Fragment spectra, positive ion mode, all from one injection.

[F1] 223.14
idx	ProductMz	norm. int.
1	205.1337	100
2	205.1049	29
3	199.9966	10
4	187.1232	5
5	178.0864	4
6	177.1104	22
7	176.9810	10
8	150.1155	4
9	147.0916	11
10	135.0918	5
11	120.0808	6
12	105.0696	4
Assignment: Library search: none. No formula scored well. Retention time: 155 s.

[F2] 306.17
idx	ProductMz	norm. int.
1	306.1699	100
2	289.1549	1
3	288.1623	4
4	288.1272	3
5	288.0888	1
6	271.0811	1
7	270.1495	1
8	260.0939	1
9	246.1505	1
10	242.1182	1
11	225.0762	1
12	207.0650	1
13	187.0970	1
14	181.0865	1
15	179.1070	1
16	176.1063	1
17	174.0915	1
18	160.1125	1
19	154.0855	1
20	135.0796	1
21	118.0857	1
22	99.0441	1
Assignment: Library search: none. No formula scored well. Low-mass fragments fit 160.1125 C11H14N+, 118.0857 C5H12NO2+, 99.0441 C5H7O2+. Retention time: 151 s.

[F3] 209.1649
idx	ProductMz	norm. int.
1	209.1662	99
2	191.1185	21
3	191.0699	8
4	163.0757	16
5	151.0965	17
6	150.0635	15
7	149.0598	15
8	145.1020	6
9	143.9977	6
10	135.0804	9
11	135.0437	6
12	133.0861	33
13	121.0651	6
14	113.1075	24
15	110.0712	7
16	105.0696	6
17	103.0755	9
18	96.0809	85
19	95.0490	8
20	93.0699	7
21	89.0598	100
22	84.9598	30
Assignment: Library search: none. No formula scored well. Low-mass fragments fit 135.0804 C9H11O+, 121.0651 C8H9O+, 113.1075 C6H13N2+, 105.0696 C8H9+, 96.0809 C6H10N+, 95.0490 C6H7O+, 93.0699 C7H9+. Retention time: 152 s.

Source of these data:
Source given for the study: environmental samples
Acquired on: Q Exactive
Study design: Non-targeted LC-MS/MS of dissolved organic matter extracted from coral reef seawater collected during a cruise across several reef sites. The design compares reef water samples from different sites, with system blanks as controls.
Extract: PPL solid phase extraction
Setting: coral reef
Material: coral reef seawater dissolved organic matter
Dataset: Coral Reef DOM - HRAMP
Keywords: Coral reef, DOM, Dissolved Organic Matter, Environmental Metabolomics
